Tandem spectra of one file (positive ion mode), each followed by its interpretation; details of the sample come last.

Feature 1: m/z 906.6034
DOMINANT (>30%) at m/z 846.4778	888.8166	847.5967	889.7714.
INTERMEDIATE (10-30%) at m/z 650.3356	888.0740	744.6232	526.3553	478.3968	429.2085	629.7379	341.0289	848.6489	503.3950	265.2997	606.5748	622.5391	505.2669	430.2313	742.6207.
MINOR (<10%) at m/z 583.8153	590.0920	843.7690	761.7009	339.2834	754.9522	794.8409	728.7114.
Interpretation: Ion formula probably C47H89NO13P+. RT = 3150 s

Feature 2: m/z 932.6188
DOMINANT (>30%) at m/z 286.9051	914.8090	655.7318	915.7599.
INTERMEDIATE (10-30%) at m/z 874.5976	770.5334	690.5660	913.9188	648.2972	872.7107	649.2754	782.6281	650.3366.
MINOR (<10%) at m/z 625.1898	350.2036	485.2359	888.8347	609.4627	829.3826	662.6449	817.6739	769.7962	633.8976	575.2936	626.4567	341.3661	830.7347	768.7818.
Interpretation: Ion formula probably C49H91NO13P+. RT = 3155 s

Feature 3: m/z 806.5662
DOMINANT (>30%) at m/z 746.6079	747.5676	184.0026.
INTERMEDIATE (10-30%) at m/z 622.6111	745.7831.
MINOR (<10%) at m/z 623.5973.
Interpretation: Ion formula probably C46H81NO8P+. Some main peaks are unassigned, so the spectrum may be mixed. RT = 3156 s

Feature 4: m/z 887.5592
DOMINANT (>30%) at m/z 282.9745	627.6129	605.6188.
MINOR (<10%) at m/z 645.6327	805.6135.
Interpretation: Ion formula probably C45H85NaO13P+. This scan alone may not settle the call. RT = 3163 s

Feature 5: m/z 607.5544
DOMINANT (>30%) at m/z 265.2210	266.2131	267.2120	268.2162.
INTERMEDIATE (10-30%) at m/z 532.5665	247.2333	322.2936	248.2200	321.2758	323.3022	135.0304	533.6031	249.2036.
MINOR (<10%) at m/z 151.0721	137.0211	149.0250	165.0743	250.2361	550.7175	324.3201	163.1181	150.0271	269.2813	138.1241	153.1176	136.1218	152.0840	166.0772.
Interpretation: Ion formula probably C39H73O4+. What was isolated is the M+2 isotope of that ion. RT = 3164 s

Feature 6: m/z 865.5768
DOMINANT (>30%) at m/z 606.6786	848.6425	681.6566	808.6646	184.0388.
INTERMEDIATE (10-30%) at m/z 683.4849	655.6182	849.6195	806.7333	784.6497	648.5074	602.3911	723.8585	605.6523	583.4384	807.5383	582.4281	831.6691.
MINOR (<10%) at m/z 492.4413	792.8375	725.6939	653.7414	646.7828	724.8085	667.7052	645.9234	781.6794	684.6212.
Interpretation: Ion formula probably C45H86O13P+. Another ion of the same compound would help confirm this. Some main peaks are unassigned, so the spectrum may be mixed. RT = 3165 s

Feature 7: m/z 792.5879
DOMINANT (>30%) at m/z 184.0125	651.5862 [C41H80O3P+ (loss of C5H3NO4)].
INTERMEDIATE (10-30%) at m/z 650.6212.
MINOR (<10%) at m/z 607.6660	649.7014.
Interpretation: Ion formula probably C46H83NO7P+. This scan alone may not settle the call. RT = 3189 s

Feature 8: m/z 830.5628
DOMINANT (>30%) at m/z 647.5012	146.9819 [C2H5NaO4P+].
INTERMEDIATE (10-30%) at m/z 625.5193	771.4941 [C43H73NaO8P+ (loss of C3H9N)].
MINOR (<10%) at m/z 648.5060	184.0734	830.5667 [C46H82NNaO8P+ precursor]	339.2896.
Interpretation: Ion C46H82NNaO8P+, likely [M+Na]+ of C46H82NO8P; structure open. RT = 3189 s

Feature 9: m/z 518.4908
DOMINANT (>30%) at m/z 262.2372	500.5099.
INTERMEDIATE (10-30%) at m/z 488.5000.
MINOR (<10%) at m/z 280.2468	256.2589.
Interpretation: Ion formula C34H64NO2+; adduct and structure open. This scan alone may not settle the call. Some main peaks are unassigned, so the spectrum may be mixed. RT = 3191 s

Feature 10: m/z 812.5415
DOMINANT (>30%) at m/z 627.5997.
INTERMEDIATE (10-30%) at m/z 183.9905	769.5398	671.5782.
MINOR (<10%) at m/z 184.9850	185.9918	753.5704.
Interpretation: Ion formula C44H79NO10P+; adduct and structure open. This scan alone may not settle the call. RT = 3193 s

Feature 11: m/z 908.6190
DOMINANT (>30%) at m/z 286.9431 [C5H4O12P+].
INTERMEDIATE (10-30%) at m/z 848.6153	890.7912	722.5138	561.5052	579.5303	649.6519	625.3048.
MINOR (<10%) at m/z 627.5078	849.6441	645.6537 [C44H85O2+]	850.7684	626.2208	277.1421	526.2956	667.6754	535.5580	469.4700	891.8204	283.0661	364.3266	605.7540	489.4794	533.6046 [C38H77+]	832.7003	285.2507	889.9053	628.4747.
Interpretation: Ion formula probably C47H91NO13P+. Another ion of the same compound would help confirm this. RT = 3199 s

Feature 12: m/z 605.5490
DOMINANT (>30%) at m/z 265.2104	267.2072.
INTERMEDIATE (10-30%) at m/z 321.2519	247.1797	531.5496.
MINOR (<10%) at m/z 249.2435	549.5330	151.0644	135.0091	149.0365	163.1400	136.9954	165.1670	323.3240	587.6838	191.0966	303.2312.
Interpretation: Ion formula probably C39H73O4+. Some main peaks are unassigned, so the spectrum may be mixed. RT = 3201 s

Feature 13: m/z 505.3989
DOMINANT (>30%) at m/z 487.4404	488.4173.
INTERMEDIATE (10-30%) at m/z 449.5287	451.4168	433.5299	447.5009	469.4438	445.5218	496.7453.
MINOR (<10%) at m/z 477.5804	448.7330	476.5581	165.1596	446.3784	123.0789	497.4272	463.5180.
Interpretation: Ion formula probably C30H53N2O4+. This scan alone may not settle the call. RT = 3205 s

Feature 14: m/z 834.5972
DOMINANT (>30%) at m/z 184.0012 [C3H7NO6P+].
INTERMEDIATE (10-30%) at m/z 747.6027 [C46H84O5P+ (loss of C2HNO3)]	649.5919.
MINOR (<10%) at m/z 834.5944 [C48H85NO8P+ precursor].
Interpretation: Likely the lipid PC 40:6 (C48H84NO8P, [M+H]+). RT = 3207 s

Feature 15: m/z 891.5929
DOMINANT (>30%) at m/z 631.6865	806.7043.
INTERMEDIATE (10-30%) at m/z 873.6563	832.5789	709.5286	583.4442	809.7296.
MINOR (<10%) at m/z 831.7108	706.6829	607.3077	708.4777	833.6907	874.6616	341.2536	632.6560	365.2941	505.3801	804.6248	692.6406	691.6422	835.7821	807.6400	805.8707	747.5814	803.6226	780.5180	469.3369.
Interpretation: Ion formula probably C47H88O13P+. Another ion of the same compound would help confirm this. Some main peaks are unassigned, so the spectrum may be mixed. RT = 3217 s

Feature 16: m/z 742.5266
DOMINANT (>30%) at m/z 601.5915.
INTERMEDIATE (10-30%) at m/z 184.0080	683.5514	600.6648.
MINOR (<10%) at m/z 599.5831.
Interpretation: Ion formula probably C41H75NO8P+. What was isolated is the M+2 isotope of that ion. RT = 3219 s

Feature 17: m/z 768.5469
DOMINANT (>30%) at m/z 146.9819 [C2H5NaO4P+]	585.4854 [C36H66NaO4+ (loss of C5H14NO4P)]	563.5035	184.0734.
INTERMEDIATE (10-30%) at m/z 709.4776 [C38H71NaO8P+ (loss of C3H9N)]	627.5264	768.5530 [C41H80NNaO8P+ precursor].
MINOR (<10%) at m/z 670.4750	453.2378	340.2932.
Interpretation: Ion formula probably C41H80NNaO8P+. RT = 3227 s

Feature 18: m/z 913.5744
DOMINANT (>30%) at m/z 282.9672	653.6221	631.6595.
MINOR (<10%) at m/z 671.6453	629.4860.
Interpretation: Ion formula probably C47H87NaO13P+. This scan alone may not settle the call. RT = 3233 s

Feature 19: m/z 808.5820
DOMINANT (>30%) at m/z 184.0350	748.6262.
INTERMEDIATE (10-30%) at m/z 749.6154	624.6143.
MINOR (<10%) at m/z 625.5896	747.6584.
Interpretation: Ion formula probably C46H83NO8P+. This scan alone may not settle the call. RT = 3235 s

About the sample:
Sample origin: Homo sapiens
Mass spectrometer: LTQ Orbitrap Velos
Time: 18 hours
Method: lipidomics, positive mode
Treatment: MERS-CoV delta35 mutant infection
Material: Calu-3 2B4 cells
Project: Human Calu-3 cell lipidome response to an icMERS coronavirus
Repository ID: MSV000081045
